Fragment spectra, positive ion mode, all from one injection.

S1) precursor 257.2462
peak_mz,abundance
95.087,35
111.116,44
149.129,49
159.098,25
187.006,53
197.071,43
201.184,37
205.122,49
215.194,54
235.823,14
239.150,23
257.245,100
Tentative composition C16H33O2+. May be an in-source fragment. Much of the strong signal is not assigned to this ion. Retention time: 3.3 min.

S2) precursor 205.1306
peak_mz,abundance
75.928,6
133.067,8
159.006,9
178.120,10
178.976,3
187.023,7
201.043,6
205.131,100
Tentative composition C10H18N2NaO+. This scan alone may not settle the call. Retention time: 3.4 min.

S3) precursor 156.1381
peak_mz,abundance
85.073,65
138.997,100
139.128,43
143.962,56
Tentative composition C9H18NO+. Much of the strong signal is not assigned to this ion. Retention time: 3.4 min.

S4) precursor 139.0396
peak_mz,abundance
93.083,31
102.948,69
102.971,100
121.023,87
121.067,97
Tentative composition C7H7O3+. This scan alone may not settle the call. Much of the strong signal is not assigned to this ion. Retention time: 3.5 min.

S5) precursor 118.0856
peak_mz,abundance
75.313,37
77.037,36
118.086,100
Tentative composition C5H12NO2+. This scan alone may not settle the call. Retention time: 3.6 min.

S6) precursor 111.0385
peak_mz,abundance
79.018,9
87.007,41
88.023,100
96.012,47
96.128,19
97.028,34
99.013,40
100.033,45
Unknown. Retention time: 3.8 min.

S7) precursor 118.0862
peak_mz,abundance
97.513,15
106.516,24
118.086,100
Tentative composition C5H12NO2+. This scan alone may not settle the call. Retention time: 3.8 min.

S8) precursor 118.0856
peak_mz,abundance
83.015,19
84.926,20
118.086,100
Tentative composition C5H12NO2+. This scan alone may not settle the call. Retention time: 3.8 min.

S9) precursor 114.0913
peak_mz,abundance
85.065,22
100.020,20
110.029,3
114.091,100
Composition C6H12NO+; not identified further. Retention time: 3.9 min.

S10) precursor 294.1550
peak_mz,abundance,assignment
89.063,8,
105.018,8,C3H5O4+ loss of C9H19NO3
111.009,6,C5H3O3+ loss of C7H21NO4
115.037,14,
133.050,15,C5H9O4+ loss of C7H15NO3
157.049,100,C7H9O4+ loss of C5H15NO3
158.053,21,
171.037,7,
185.042,9,
203.091,76,C9H15O5+ loss of C3H9NO2
204.097,7,
231.088,15,C10H15O6+ loss of C2H9NO
277.131,17,
278.130,8,
Tentatively Triethyl citrate, CCOC(=O)CC(O)(CC(=O)OCC)C(=O)OCC or a related isomer (C12H20O7, [M+NH4]+). (p = 0.62). Retention time: 4.0 min.
Structure candidates for C12H20O7 [M+NH4]+, most likely first: Triethyl citrate, CCOC(=O)CC(O)(CC(=O)OCC)C(=O)OCC, p=26%; CCOC(=O)C1OC(C)(OCC)OC1C(=O)OCC, p=12%; CCOC(=O)C(O)C1CCC(C(O)C(=O)OCC)O1, p=8%; triethyl 1-hydroxypropane-1,2,3-tricarboxylate, CCOC(=O)CC(C(=O)OCC)C(O)C(=O)OCC, p=7%; diethyl 3-hydroxy-3-(2-methoxyacetyl)pentanedioate, CCOC(=O)CC(O)(CC(=O)OCC)C(=O)COC, p=5%; other, p=42%

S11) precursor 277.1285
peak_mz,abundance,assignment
115.036,20,
129.017,16,C5H5O4+ loss of C7H16O3
133.049,13,C5H9O4+ loss of C7H12O3
139.003,10,
153.095,6,
157.011,9,
157.050,100,C7H9O4+ loss of C5H12O3
158.053,17,
165.048,6,
203.092,48,C9H15O5+ loss of C3H6O2
203.126,16,
213.074,7,C10H13O5+ loss of C2H8O2
233.132,9,
234.096,6,
Tentatively Triethyl citrate, CCOC(=O)CC(O)(CC(=O)OCC)C(=O)OCC (C12H20O7, [M+H]+). (p = 0.62). Retention time: 4.0 min.
Structure candidates for C12H20O7 [M+H]+, most likely first: Triethyl citrate, CCOC(=O)CC(O)(CC(=O)OCC)C(=O)OCC, p=62%; other, p=38%

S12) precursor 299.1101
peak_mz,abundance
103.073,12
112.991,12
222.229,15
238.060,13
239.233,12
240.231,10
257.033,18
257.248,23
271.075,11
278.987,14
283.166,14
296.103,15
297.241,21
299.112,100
Composition C12H20NaO7+; not identified further. This scan alone may not settle the call. Much of the strong signal is not assigned to this ion. Retention time: 4.0 min.

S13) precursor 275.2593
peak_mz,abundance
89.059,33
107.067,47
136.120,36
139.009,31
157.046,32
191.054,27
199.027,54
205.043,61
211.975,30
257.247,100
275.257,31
Tentative composition C16H35O3+. Another ion of the same compound would help confirm this. Much of the strong signal is not assigned to this ion. Retention time: 4.1 min.

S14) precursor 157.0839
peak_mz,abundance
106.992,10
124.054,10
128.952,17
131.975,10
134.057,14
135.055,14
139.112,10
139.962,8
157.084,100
Tentative composition C6H14NaO3+. Another ion of the same compound would help confirm this. Retention time: 4.1 min.

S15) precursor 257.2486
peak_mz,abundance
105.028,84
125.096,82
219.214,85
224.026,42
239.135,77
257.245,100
Tentative composition C16H33O2+. This scan alone may not settle the call. Retention time: 4.3 min.

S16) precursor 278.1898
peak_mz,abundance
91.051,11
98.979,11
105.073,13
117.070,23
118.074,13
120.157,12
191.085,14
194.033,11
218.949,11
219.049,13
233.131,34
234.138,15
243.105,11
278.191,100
Composition C20H24N+; not identified further. Retention time: 4.3 min.

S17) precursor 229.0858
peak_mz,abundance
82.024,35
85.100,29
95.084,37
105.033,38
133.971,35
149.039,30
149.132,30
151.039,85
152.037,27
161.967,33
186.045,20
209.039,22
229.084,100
C14H13O3+; most likely C14H12O3 as [M+H]+. No structure assigned. Retention time: 4.4 min.

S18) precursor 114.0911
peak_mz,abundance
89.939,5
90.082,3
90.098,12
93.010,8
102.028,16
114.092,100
Tentative composition C6H12NO+. Retention time: 4.6 min.

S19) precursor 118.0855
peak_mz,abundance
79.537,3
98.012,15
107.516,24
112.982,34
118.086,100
Tentative composition C5H12NO2+. This scan alone may not settle the call. Retention time: 4.6 min.

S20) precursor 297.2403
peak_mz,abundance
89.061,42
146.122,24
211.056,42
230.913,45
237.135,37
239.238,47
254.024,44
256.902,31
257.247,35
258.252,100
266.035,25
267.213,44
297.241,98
Tentative composition C18H33O3+. This scan alone may not settle the call. Much of the strong signal is not assigned to this ion. Retention time: 4.8 min.

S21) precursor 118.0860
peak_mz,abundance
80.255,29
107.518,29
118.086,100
Composition C5H12NO2+; not identified further. This scan alone may not settle the call. Retention time: 5.0 min.

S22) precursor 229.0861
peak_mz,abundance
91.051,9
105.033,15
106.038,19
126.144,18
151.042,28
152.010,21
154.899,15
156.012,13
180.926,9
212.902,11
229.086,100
Tentative composition C14H13O3+. Retention time: 5.1 min.

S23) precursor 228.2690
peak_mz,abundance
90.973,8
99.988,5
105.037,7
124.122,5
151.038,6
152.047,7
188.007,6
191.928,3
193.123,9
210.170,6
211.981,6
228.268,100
Tentative composition C15H34N+. Retention time: 5.2 min.

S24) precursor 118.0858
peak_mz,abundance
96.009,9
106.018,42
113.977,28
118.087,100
Tentative composition C5H12NO2+. This scan alone may not settle the call. Retention time: 5.3 min.

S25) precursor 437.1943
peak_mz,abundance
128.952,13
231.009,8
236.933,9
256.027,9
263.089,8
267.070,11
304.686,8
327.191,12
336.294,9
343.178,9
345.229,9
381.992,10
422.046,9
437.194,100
Tentative composition C24H30NaO6+. Another ion of the same compound would help confirm this. Retention time: 5.4 min.

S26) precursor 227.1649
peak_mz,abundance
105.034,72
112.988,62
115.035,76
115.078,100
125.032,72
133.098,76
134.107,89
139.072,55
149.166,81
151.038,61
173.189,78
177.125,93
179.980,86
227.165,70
Composition C13H23O3+; not identified further. This scan alone may not settle the call. Much of the strong signal is not assigned to this ion. Retention time: 5.4 min.

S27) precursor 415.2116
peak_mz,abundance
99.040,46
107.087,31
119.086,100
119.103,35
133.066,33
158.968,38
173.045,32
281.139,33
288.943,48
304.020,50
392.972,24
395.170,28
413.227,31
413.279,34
Tentative composition C24H31O6+. This scan alone may not settle the call. Much of the strong signal is not assigned to this ion. Retention time: 5.4 min.

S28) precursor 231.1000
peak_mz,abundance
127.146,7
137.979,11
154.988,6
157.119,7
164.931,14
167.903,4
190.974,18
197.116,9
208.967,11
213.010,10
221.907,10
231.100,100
Composition C12H16NaO3+; not identified further. Another ion of the same compound would help confirm this. Retention time: 5.4 min.

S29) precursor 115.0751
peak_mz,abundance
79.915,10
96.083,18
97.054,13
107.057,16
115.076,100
Tentative composition C6H11O2+. May be an in-source fragment. Retention time: 5.4 min.

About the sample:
Study organism: Homo sapiens
Instrument: maXis
Sample metadata: method: UPLC-Q-TOF maXis positive mode; material: personal beauty product
Data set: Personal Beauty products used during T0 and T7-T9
